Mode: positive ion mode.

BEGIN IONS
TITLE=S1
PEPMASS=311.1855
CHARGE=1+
111.044 38
153.055 70 C8H9O3+
181.050 44 C9H9O4+
191.107 41 C12H15O2+
209.118 999 C12H17O3+
237.112 907 C13H17O4+
255.123 199 C13H19O5+
293.175 88 C17H25O4+
311.184 85 precursor
END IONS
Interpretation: Likely formula C17H26O5 ([M+H]+, ion C17H27O5+). Observed at 4.6 min.

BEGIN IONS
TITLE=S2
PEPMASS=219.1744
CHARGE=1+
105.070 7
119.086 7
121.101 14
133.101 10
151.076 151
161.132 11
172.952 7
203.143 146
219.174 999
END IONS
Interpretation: Composition C15H23O+; not identified further. Observed at 4.3 min.

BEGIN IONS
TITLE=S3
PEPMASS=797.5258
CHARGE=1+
86.060 153 C4H8NO+
98.060 204 C5H8NO+
112.087 130 C5H10N3+
113.071 54 C5H9N2O+
114.055 27 C5H8NO2+
115.087 84 C5H11N2O+
131.082 52 C5H11N2O2+
143.081 29 C6H11N2O2+
157.109 49 C6H13N4O+
158.093 56 C6H12N3O2+
175.119 51 C6H15N4O2+
273.156 21
282.799 13
353.283 21
369.272 19
390.052 12
509.381 50
525.378 48
527.391 24
543.386 22
661.428 16
797.526 999 precursor
END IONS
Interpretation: Best ion formula, uncertain: C37H69N10O9+. Observed at 4.3 min.

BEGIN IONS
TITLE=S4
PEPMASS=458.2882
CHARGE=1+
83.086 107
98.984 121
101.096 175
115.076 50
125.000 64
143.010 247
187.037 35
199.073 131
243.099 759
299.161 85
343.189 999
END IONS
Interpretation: By mass alone: 115.076 C6H11O2+, 101.096 C6H13O+, 83.086 C6H11+. Ranked ion formulas (unconfirmed): C20H45NO8P+, score 0.33. Observed at 4.7 min.

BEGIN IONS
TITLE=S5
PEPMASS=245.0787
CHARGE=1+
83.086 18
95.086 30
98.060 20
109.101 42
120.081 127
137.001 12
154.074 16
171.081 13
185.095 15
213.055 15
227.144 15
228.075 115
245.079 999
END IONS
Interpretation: By mass alone: 109.101 C8H13+, 95.086 C7H11+, 83.086 C6H11+. Observed at 4.4 min.

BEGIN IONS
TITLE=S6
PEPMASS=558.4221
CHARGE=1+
99.081 61 C6H11O+
101.096 57 C6H13O+
115.075 114 C6H11O2+
117.091 999 C6H13O2+
175.133 471 C9H19O3+
233.175 127 C12H25O4+
291.217 39
447.347 51
541.395 55 C27H57O10+
END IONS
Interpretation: [M+NH4]+ of C27H56O10; best candidate, uncertain: PPG (9), CC(O)COC(C)COC(C)COC(C)COC(C)COC(C)COC(C)COC(C)COC(C)CO. Class: Organooxygen compounds. Observed at 4.2 min.
Structure candidates for C27H56O10 [M+NH4]+, most likely first: PPG (9), CC(O)COC(C)COC(C)COC(C)COC(C)COC(C)COC(C)COC(C)COC(C)CO: 0.67 | not listed: 0.33

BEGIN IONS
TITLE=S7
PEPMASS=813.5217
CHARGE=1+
86.060 352 C4H8NO+
87.079 43
112.087 180 C5H10N3+
113.071 133 C5H9N2O+
114.055 53 C5H8NO2+
115.087 102 C5H11N2O+
116.071 24 C5H10NO2+
131.082 131 C5H11N2O2+
157.109 35 C6H13N4O+
158.093 80 C6H12N3O2+
159.077 18 C6H11N2O3+
175.119 104 C6H15N4O2+
271.141 22
289.150 20 C11H21N4O5+
298.151 22
368.194 18
369.276 38
445.250 19
497.382 48
525.377 129
543.387 95
813.520 999 precursor
END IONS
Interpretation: Best ion formula, uncertain: C37H69N10O10+. Observed at 4.3 min.

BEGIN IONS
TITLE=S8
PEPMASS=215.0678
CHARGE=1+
81.070 34
95.086 63 C7H11+
109.101 33
141.001 32
142.004 76
151.148 30
153.048 154 C7H9N2S+
159.031 50 C7H11S2+
161.133 35
168.072 999 C8H12N2S+•
199.036 65 C8H11N2S2+
200.044 655 C8H12N2S2+•
215.067 794 precursor
END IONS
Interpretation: Likely formula C9H14N2S2 ([M+H]+, ion C9H15N2S2+). Observed at 4.2 min.
Structure candidates for C9H14N2S2 [M+H]+, most likely first: 3-methyl-4,5-bis(methylsulfanyl)benzene-1,2-diamine, CSc1cc(N)c(N)c(C)c1SC: 0.34 | 2-methyl-4,5-bis(methylsulfanyl)benzene-1,3-diamine, CSc1cc(N)c(C)c(N)c1SC: 0.10 | 2-methyl-4,6-bis(methylsulfanyl)benzene-1,3-diamine, CSc1cc(SC)c(N)c(C)c1N: 0.05 | 3-methyl-2,5-bis(methylsulfanyl)benzene-1,4-diamine, CSc1cc(N)c(SC)c(C)c1N: 0.05 | 4-methyl-2,6-bis(methylsulfanyl)benzene-1,3-diamine, CSc1cc(C)c(N)c(SC)c1N: 0.05 | not listed: 0.41

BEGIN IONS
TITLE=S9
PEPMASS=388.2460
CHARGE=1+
83.086 190 C6H11+
89.060 48 C4H9O2+
98.984 246 H4O4P+
101.096 252 C6H13O+
125.000 119 C2H6O4P+
143.011 367 C2H8O5P+
169.026 36
187.037 41 C4H12O6P+
199.073 165 C6H16O5P+
243.099 999 C8H20O6P+
299.161 49 C12H28O6P+
343.189 809 C14H32O7P+
END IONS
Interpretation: Likely formula C16H35O7P ([M+NH4]+, ion C16H39NO7P+). Class: Organic phosphoric acids and derivatives. Observed at 4.1 min.
Structure candidates for C16H35O7P [M+NH4]+, most likely first: CCCCOCCOP(=O)(OCCOCC)OCCOCCCC (in silico): 0.10 | not listed: 0.90

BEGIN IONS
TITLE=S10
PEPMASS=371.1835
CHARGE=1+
83.086 347 C6H11+
100.076 195
101.096 260 C6H13O+
111.044 226 C6H7O2+
115.039 238 C5H7O3+
124.087 357
199.074 270 C11H12NaO2+
271.094 308 C14H16NaO4+
299.160 999 C17H24NaO3+
337.359 177
362.738 621
371.186 243 precursor
END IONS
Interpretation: Best ion formula, uncertain: C20H28NaO5+. This scan alone may not settle the call. Observed at 4.7 min.

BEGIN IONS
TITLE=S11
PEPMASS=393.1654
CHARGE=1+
146.982 269 C2H5NaO4P+
192.987 40 C3H7NaO6P+
203.044 73 C6H13NaO4P+
221.055 336 C6H15NaO5P+
293.076 127 C9H19NaO7P+
321.144 999 C12H27NaO6P+
351.986 40
393.165 654 precursor
END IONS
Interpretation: Likely formula C15H31O8P ([M+Na]+, ion C15H31NaO8P+). Class: Organic phosphoric acids and derivatives. Observed at 4.7 min.
Structure candidates for C15H31O8P [M+Na]+, most likely first: 2-[bis(2-butoxyethoxy)phosphoryloxy]ethyl formate, CCCCOCCOP(=O)(OCCOC=O)OCCOCCCC: 0.28 | CCCCOCCOP(=O)(OCCOCCCC)OCCC(=O)O (in silico): 0.13 | not listed: 0.59

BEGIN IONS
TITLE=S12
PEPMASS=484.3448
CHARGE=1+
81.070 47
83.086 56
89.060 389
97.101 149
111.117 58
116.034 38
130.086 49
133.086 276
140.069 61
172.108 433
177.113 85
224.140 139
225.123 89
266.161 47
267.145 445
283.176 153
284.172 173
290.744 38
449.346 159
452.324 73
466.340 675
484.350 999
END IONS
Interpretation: By mass alone: 172.108 C7H14N3O2+, 133.086 C6H13O3+, 116.034 C4H6NO3+, 111.117 C8H15+, 97.101 C7H13+, 89.060 C4H9O2+, 83.086 C6H11+, 81.070 C6H9+. Observed at 4.5 min.

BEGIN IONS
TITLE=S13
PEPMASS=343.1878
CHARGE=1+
81.070 61 C6H9+
83.086 347 C6H11+
95.016 60
95.086 75 C7H11+
98.984 481 H4O4P+
101.096 252 C6H13O+
105.034 125 C7H5O+
125.000 225 C2H6O4P+
143.011 606 C2H8O5P+
163.075 112 C10H11O2+
186.981 65
199.074 283 C6H16O5P+
240.233 128
243.100 645 C8H20O6P+
343.189 999 precursor
END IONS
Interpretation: [M+H]+ of C14H31O7P; a weak lead is bis(2-butoxyethyl) 2-hydroxyethyl phosphate, CCCCOCCOP(=O)(OCCO)OCCOCCCC or something close to it. Observed at 4.7 min.
Structure candidates for C14H31O7P [M+H]+, most likely first: bis(2-butoxyethyl) 2-hydroxyethyl phosphate, CCCCOCCOP(=O)(OCCO)OCCOCCCC: 0.37 | CCCCOCCOCCOP(=O)(O)OCCOCCCC (in silico): 0.05 | not listed: 0.58

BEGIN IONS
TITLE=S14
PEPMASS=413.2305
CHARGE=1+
83.086 212 C6H11+
89.060 52 C4H9O2+
98.984 346 H4O4P+
101.096 313 C6H13O+
115.076 111 C6H11O2+
125.000 137 C2H6O4P+
143.011 428 C2H8O5P+
169.026 38
187.037 41 C4H12O6P+
199.073 254 C6H16O5P+
243.099 999 C8H20O6P+
299.161 97 C12H28O6P+
343.188 489 C14H32O7P+
END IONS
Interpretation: Likely formula C18H37O8P ([M+H]+, ion C18H38O8P+). Observed at 4.7 min.
Structure candidates for C18H37O8P [M+H]+, most likely first: bis(2-butoxyethyl) 2-(4-oxobutoxy)ethyl phosphate, CCCCOCCOP(=O)(OCCOCCCC)OCCOCCCC=O: 0.07 | CCCCOCCOP(=O)(OCCOCCCC)OCCOCCC(C)=O (in silico): 0.07 | not listed: 0.86

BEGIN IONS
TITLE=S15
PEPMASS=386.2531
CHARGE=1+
86.060 84
87.044 339 C4H7O2+
88.049 62
89.060 87 C4H9O2+
101.852 58
121.065 324 C8H9O+
122.877 55
131.082 125
133.086 68 C6H13O3+
148.899 56
163.075 83 C10H11O2+
177.128 466 C12H17O+
207.102 999 C12H15O3+
263.163 91
313.164 224 C16H25O6+
375.383 59
377.258 80
END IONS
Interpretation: Likely Cc1cc(CCC(=O)OCCOCCOCCO)cc(C(C)(C)C)c1O (C20H32O6, [M+NH4]+). This scan alone may not settle the call. Observed at 4.4 min.
Structure candidates for C20H32O6 [M+NH4]+, most likely first: Cc1cc(CCC(=O)OCCOCCOCCO)cc(C(C)(C)C)c1O: 0.72 | not listed: 0.28

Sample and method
Organism: Amycolatopsis
Mass spectrometer: Q-Exactive
Preparation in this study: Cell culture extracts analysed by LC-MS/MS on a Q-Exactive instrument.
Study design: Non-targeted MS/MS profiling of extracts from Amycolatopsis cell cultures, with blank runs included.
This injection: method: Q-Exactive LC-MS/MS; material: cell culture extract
Study: Amycolatopsis Extracts
Keywords: Amycolatopsis, LC-MS/MS, extracts
Accession: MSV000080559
